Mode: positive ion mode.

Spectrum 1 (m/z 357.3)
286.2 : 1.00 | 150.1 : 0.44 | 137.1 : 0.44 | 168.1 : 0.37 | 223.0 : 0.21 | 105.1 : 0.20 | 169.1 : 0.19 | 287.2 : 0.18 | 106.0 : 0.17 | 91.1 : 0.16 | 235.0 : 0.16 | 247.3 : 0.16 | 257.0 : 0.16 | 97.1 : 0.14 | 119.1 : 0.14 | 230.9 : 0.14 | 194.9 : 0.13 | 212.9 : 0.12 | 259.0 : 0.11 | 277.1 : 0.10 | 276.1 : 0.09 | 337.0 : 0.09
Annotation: Composition C22H33N2O2+; not identified further. Observed at 2.8 min.

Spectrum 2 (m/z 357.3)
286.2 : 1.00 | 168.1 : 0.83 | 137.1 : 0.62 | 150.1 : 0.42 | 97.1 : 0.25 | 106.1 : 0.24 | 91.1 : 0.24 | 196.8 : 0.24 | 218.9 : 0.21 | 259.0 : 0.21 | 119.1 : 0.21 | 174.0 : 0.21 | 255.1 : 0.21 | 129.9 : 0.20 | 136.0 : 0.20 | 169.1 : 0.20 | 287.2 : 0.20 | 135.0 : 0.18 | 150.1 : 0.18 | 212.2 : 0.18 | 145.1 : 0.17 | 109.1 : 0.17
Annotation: Best ion formula, uncertain: C22H33N2O2+. This scan alone may not settle the call. Observed at 3.0 min.

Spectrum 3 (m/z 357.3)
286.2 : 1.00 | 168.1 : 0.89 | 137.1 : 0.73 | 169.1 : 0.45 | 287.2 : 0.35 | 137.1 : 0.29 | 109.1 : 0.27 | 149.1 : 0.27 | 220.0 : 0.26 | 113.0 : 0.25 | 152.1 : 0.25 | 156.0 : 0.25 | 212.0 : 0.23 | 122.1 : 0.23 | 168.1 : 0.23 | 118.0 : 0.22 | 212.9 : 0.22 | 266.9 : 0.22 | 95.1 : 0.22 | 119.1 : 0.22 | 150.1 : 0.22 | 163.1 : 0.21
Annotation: Best ion formula, uncertain: C22H33N2O2+. This scan alone may not settle the call. Observed at 3.0 min.

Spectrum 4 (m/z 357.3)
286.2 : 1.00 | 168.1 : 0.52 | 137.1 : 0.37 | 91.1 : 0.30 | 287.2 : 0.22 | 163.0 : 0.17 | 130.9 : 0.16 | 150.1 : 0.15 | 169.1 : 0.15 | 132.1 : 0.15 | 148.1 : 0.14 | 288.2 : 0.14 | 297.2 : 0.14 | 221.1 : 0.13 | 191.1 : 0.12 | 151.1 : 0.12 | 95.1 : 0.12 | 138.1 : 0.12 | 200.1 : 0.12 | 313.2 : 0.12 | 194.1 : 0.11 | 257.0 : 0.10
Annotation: Best ion formula, uncertain: C22H33N2O2+. Observed at 3.0 min.

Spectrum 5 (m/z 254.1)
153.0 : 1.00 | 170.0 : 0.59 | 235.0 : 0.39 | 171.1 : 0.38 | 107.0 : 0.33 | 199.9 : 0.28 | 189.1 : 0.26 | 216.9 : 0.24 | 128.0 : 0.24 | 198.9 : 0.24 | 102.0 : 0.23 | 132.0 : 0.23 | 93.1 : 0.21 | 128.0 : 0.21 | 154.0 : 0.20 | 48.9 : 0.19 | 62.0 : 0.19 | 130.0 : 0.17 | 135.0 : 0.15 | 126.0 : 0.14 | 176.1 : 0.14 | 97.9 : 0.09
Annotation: [M+H]+ of C11H16ClN5; a weak lead is Proguanil, CC(C)NC(=N)NC(N)=Nc1ccc(Cl)cc1 or something close to it. Observed at 3.0 min.

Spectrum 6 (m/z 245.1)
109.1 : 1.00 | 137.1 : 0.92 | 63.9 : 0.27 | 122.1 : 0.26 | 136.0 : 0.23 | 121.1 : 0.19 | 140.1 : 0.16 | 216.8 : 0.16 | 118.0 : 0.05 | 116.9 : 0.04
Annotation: [M+H]+ of C14H16N2O2; best candidate, uncertain: Imiloxan, CCn1ccnc1CC1COc2ccccc2O1. Observed at 3.1 min.
Structure candidates for C14H16N2O2 [M+H]+, most likely first: Imiloxan, CCn1ccnc1CC1COc2ccccc2O1 (0.66); none of these (0.34)

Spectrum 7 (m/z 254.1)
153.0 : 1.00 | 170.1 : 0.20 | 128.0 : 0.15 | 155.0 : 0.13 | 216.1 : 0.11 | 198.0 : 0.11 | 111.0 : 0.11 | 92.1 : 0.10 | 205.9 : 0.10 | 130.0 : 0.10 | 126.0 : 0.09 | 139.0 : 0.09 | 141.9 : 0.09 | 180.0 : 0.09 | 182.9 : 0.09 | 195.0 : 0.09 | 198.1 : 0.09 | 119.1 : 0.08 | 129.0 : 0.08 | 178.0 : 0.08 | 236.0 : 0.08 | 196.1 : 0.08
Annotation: [M+H]+ of C11H16ClN5; best candidate, uncertain: Proguanil, CC(C)NC(=N)NC(N)=Nc1ccc(Cl)cc1. Observed at 3.2 min.
Structure candidates for C11H16ClN5 [M+H]+, most likely first: Proguanil, CC(C)NC(=N)NC(N)=Nc1ccc(Cl)cc1 (0.58); none of these (0.42)

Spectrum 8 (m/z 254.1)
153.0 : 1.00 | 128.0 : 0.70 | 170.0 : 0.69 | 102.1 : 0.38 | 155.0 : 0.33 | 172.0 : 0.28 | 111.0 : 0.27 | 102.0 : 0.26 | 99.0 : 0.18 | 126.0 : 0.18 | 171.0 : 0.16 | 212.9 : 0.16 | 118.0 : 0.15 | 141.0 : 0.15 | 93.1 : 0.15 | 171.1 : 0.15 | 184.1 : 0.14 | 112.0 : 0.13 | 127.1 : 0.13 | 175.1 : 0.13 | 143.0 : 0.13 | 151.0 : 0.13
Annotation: [M+H]+ of C11H16ClN5; best candidate, uncertain: Proguanil, CC(C)NC(=N)NC(N)=Nc1ccc(Cl)cc1. Observed at 3.2 min.

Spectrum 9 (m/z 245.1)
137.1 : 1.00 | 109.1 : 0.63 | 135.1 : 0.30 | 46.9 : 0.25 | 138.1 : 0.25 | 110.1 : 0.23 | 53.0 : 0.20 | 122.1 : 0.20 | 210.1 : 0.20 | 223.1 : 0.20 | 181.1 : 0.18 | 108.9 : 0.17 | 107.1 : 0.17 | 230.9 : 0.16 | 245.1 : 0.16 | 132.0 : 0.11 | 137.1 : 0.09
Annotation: Likely Imiloxan, CCn1ccnc1CC1COc2ccccc2O1 (C14H16N2O2, [M+H]+). Observed at 3.2 min.

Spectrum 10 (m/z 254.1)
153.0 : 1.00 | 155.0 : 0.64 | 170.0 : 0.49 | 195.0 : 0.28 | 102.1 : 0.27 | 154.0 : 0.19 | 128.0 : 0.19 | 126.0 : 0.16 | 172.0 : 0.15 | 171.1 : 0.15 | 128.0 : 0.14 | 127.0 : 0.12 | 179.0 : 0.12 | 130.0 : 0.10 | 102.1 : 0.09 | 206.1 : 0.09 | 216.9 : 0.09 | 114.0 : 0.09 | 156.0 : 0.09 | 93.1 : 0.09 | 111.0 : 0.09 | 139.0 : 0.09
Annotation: Likely Proguanil, CC(C)NC(=N)NC(N)=Nc1ccc(Cl)cc1 (C11H16ClN5, [M+H]+). Observed at 3.4 min.
Structure candidates for C11H16ClN5 [M+H]+, most likely first: Proguanil, CC(C)NC(=N)NC(N)=Nc1ccc(Cl)cc1 (0.89); none of these (0.11)

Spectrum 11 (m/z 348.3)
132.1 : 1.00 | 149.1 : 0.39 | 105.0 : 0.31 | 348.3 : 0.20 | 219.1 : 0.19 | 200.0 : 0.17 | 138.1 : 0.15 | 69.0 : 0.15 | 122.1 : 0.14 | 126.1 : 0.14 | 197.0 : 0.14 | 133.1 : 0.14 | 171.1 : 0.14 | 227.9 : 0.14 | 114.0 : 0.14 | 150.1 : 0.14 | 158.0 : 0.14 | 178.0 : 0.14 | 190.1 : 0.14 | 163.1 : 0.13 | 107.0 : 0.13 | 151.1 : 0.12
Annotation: Best ion formula, uncertain: C21H34NO3+. Observed at 3.4 min.

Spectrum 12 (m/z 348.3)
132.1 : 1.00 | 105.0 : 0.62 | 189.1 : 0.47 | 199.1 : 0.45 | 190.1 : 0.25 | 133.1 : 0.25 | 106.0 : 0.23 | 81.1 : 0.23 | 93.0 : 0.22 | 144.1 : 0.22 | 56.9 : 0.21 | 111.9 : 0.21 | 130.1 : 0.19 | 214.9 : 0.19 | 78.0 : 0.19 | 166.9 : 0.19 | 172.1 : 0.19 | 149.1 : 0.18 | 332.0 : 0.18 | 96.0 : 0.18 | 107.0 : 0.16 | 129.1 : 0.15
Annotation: [M]+ of C21H34NO3; best candidate, uncertain: oxyphenonium, CC[N+](C)(CC)CCOC(=O)C(O)(c1ccccc1)C1CCCCC1. Observed at 3.5 min.

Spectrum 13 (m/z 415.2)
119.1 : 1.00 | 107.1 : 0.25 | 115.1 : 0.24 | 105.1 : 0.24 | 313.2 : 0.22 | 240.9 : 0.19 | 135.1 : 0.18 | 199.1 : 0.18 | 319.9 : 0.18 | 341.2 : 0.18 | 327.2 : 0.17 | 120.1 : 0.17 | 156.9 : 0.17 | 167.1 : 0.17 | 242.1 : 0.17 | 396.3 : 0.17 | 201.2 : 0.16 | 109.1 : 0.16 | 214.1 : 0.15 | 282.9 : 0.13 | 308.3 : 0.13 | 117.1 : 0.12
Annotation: Composition C24H31O6+; not identified further. This scan alone may not settle the call. Observed at 5.2 min.

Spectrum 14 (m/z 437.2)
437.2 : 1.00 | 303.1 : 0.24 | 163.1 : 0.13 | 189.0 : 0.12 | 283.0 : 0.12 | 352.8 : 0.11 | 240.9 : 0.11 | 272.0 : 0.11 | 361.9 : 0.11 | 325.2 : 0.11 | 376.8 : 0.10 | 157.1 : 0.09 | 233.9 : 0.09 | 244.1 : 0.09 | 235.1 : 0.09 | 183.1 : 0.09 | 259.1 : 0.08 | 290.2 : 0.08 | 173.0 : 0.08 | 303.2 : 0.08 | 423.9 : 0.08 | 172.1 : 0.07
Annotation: Best ion formula, uncertain: C24H30NaO6+. Another ion of the same compound would help confirm this. Observed at 5.2 min.

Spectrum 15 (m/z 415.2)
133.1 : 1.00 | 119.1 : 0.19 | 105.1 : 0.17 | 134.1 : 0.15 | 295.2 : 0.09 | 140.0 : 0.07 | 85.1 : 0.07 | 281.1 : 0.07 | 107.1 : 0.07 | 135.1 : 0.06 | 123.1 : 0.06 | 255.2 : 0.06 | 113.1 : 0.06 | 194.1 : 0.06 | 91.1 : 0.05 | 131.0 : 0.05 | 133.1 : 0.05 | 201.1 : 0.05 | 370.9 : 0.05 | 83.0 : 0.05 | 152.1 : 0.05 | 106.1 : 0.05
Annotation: Best ion formula, uncertain: C24H31O6+. This scan alone may not settle the call. Observed at 5.5 min.

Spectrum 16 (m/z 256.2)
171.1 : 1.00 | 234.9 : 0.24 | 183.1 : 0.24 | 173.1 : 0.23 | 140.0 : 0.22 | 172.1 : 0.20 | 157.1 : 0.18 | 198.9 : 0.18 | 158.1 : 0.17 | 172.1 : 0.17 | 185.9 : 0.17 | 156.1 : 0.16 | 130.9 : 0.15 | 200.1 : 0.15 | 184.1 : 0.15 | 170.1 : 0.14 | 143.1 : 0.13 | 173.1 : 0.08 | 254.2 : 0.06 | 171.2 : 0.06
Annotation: Best ion formula, uncertain: C18H26N+. This scan alone may not settle the call. Observed at 5.5 min.

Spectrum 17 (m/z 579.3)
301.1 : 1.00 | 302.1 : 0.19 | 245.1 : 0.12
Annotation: Best ion formula, uncertain: C32H44NaO8+. This scan alone may not settle the call. Observed at 6.1 min.
Structure candidates for C16H22O4 [2M+Na]+, most likely first: Dibutyl phthalate, CCCCOC(=O)c1ccccc1C(=O)OCCCC (0.30); Diisobutyl phthalate, CC(C)COC(=O)c1ccccc1C(=O)OCC(C)C (0.10); none of these (0.60)

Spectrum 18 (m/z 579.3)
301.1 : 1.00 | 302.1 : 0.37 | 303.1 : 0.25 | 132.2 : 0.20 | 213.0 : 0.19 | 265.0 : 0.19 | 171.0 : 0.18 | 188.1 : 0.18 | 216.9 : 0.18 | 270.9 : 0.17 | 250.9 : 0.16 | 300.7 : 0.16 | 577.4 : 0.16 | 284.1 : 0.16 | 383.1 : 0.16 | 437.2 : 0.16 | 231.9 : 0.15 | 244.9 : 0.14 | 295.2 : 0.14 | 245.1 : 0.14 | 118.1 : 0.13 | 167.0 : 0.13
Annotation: Best ion formula, uncertain: C32H44NaO8+. This scan alone may not settle the call. Observed at 6.2 min.

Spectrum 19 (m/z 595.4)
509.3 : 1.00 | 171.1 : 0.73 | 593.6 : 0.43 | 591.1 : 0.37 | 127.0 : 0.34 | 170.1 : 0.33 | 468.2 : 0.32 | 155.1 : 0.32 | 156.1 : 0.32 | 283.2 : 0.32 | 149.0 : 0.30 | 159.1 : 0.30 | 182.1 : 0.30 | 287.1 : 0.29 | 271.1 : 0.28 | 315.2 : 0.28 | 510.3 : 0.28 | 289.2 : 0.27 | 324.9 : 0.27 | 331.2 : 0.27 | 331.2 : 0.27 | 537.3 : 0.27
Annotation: Best ion formula, uncertain: C33H55O9+. This scan alone may not settle the call. Observed at 6.2 min.

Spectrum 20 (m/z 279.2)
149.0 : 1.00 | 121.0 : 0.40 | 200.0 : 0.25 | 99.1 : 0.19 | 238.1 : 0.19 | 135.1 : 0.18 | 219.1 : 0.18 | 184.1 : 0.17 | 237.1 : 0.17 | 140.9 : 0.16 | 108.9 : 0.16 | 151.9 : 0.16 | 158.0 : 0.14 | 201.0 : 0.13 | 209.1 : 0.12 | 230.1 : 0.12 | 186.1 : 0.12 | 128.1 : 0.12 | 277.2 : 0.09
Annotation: Composition C16H23O4+; not identified further. This scan alone may not settle the call. Observed at 6.2 min.

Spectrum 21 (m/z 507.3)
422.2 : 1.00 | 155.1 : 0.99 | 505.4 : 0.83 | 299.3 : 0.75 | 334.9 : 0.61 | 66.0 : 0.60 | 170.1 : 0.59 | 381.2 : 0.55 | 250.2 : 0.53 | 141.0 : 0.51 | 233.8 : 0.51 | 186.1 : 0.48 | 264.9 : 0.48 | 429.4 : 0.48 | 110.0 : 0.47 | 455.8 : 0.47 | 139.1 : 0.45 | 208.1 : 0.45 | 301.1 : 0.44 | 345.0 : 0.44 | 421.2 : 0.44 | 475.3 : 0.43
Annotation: Best ion formula, uncertain: C29H47O7+. This scan alone may not settle the call. Observed at 6.2 min.

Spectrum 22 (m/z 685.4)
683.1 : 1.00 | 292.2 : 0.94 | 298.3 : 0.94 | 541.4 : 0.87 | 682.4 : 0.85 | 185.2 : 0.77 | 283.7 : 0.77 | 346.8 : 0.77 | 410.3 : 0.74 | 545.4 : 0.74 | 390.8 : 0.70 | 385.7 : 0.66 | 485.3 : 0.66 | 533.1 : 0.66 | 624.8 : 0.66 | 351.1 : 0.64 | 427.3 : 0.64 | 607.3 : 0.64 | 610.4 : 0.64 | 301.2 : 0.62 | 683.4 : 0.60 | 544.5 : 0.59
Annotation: Best ion formula, uncertain: C42H63NaO4P+. Another ion of the same compound would help confirm this. Observed at 7.3 min.

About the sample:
Instrument: maXis
Study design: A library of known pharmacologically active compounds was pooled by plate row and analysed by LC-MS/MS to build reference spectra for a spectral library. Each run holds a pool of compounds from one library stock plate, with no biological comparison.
Dose: 10 µM
Extract: methanol
Run type: standard
Data set: NIH Pharmacologically Active Library
